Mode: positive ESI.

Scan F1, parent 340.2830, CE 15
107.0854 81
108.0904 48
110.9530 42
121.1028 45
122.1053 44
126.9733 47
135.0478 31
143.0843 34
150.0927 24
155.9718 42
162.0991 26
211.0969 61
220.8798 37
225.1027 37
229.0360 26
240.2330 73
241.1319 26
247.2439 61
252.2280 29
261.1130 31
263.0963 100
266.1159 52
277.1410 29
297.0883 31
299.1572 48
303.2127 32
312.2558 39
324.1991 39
Low-mass fragments fit 107.0854 C8H11+. Retention 7.6 min.

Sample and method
MS platform: Waters SYNAPT G2-S
